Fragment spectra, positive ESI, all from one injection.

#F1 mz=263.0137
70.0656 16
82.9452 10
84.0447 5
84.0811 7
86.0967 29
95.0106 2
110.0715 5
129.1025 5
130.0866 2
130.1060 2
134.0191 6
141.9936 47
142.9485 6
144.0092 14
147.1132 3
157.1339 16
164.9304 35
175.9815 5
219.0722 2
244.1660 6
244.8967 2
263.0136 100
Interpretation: Likely Cystine, NC(CSSCC(N)C(=O)O)C(=O)O (C6H12N2O4S2, [M+Na]+). Class: Carboxylic acids and derivatives. RT 0.6 min.
Structure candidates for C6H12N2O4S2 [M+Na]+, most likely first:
  Cystine, NC(CSSCC(N)C(=O)O)C(=O)O 76%
  something else 24%
Peak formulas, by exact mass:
  70.0656: C4H8N+
  84.0447: C4H6NO+
  84.0811: C5H10N+
  86.0967: C5H12N+
  95.0106: C3H4NaO2+
  130.0866: C6H12NO2+
  141.9936: C3H5NNaO2S+
  144.0092: C3H7NNaO2S+
  175.9815: C3H7NNaO2S2+
  263.0136: C6H12N2NaO4S2+ precursor

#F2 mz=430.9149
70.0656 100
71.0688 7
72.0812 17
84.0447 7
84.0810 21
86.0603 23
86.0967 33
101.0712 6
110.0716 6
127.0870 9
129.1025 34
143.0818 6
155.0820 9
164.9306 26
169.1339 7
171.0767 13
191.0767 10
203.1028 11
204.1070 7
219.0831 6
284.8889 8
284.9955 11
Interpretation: Reads as salt cluster ion (C6H6O12Na7+). This scan alone may not settle the call. RT 0.6 min.

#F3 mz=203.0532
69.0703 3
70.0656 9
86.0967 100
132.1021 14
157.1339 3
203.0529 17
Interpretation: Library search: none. No confident formula. RT 0.6 min.

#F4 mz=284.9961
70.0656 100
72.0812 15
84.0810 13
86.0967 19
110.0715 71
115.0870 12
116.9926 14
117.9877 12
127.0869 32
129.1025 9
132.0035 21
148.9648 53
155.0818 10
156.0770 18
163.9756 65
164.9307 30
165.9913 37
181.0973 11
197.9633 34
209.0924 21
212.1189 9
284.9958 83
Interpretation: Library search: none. No confident formula. Fragments with one fitting formula: 84.0810 C5H10N+, 72.0812 C4H10N+, 70.0656 C4H8N+. Possible markers: 70.0656 (proline immonium). RT 0.6 min.

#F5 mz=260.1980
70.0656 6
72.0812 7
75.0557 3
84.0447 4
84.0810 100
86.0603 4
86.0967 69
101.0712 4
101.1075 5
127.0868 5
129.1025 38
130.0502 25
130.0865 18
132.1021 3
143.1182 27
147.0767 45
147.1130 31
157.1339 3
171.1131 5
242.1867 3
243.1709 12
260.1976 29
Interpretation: Likely H-Lys-Leu-OH, CC(C)CC(NC(=O)C(N)CCCCN)C(=O)O or a close isomer (C12H25N3O3, [M+H]+). Class: Carboxylic acids and derivatives. RT 0.6 min.
Structure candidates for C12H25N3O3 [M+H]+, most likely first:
  Lysyl-Isoleucine, CCC(C)C(NC(=O)C(N)CCCCN)C(=O)O 9%
  isoleucyl-lysine, CCC(C)C(N)C(=O)NC(CCCCN)C(=O)O 5%
  H-Lys-Leu-OH, CC(C)CC(NC(=O)C(N)CCCCN)C(=O)O 5%
  6-amino-2-(2-aminohexanoylamino)hexanoic acid, CCCCC(N)C(=O)NC(CCCCN)C(=O)O 3%
  something else 78%
Peak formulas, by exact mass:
  70.0656: C4H8N+
  72.0812: C4H10N+
  84.0447: C4H6NO+
  84.0810: C5H10N+
  86.0967: C5H12N+
  101.0712: C4H9N2O+
  101.1075: C5H13N2+
  127.0868: C6H11N2O+
  129.1025: C6H13N2O+
  130.0502: C5H8NO3+
  130.0865: C6H12NO2+
  143.1182: C7H15N2O+
  147.0767: C5H11N2O3+
  147.1130: C6H15N2O2+
  171.1131: C8H15N2O2+
  243.1709: C12H23N2O3+
  260.1976: C12H26N3O3+ precursor

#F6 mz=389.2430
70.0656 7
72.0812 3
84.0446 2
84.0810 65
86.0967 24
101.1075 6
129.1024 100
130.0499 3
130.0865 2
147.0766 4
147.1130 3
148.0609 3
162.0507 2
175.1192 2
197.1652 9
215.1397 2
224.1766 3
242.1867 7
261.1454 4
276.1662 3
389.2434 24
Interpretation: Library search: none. No confident formula. Fragments with one fitting formula: 129.1024 C6H13N2O+, 101.1075 C5H13N2+, 86.0967 C5H12N+, 84.0810 C5H10N+, 70.0656 C4H8N+. Possible markers: 86.0967 (leucine or isoleucine immonium), 84.0810 (lysine or pipecolate immonium). RT 0.7 min.

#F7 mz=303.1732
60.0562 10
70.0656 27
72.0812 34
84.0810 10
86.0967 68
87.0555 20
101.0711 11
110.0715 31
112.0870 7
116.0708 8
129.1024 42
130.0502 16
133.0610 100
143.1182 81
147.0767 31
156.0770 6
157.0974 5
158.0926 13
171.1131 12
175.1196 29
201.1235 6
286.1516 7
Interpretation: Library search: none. No confident formula. Fragments with one fitting formula: 171.1131 C8H15N2O2+, 157.0974 C7H13N2O2+, 147.0767 C5H11N2O3+, 143.1182 C7H15N2O+, 130.0502 C5H8NO3+, 129.1024 C6H13N2O+, 116.0708 C5H10NO2+, 101.0711 C4H9N2O+, 87.0555 C3H7N2O+, 86.0967 C5H12N+, 84.0810 C5H10N+, 72.0812 C4H10N+, 70.0656 C4H8N+. Possible markers: 86.0967 (leucine or isoleucine immonium), 70.0656 (proline immonium). RT 0.7 min.

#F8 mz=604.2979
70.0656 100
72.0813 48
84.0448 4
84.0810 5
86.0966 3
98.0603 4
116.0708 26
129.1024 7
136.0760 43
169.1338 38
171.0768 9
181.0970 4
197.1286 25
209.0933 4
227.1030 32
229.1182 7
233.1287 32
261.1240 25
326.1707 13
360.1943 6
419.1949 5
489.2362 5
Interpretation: Likely beta-casochemotide-1, CC(C)C(NC(=O)C1CCCN1C(=O)C(N)Cc1ccc(O)cc1)C(=O)NC(CCC(=O)O)C(=O)N1CCCC1C(=O)O or a close isomer (C29H41N5O9, [M+H]+). Class: Polypeptides. RT 0.7 min.
Structure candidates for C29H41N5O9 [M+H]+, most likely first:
  beta-casochemotide-1, CC(C)C(NC(=O)C1CCCN1C(=O)C(N)Cc1ccc(O)cc1)C(=O)NC(CCC(=O)O)C(=O)N1CCCC1C(=O)O 76%
  something else 24%
Peak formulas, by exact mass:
  70.0656: C4H8N+
  72.0813: C4H10N+
  84.0448: C4H6NO+
  84.0810: C5H10N+
  116.0708: C5H10NO2+
  129.1024: C6H13N2O+
  136.0760: C8H10NO+
  169.1338: C9H17N2O+
  171.0768: C7H11N2O3+
  197.1286: C10H17N2O2+
  227.1030: C10H15N2O4+
  229.1182: C10H17N2O4+
  233.1287: C13H17N2O2+
  261.1240: C14H17N2O3+
  326.1707: C15H24N3O5+
  489.2362: C24H33N4O7+

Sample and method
Mass spectrometer: Q Exactive
Preparation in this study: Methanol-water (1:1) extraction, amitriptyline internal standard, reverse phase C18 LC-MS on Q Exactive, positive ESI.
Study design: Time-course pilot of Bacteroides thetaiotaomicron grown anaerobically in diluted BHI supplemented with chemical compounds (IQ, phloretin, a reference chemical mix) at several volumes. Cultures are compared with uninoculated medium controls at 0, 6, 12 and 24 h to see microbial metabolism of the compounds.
Setting: anaerobic
Treatment: none (BHI only)
Run type: medium control
Method: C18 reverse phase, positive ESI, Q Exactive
Extract: methanol-water (1:1)
Medium: diluted BHI
Time: 24 h
Project: Bacteroides thetaiotaomicron
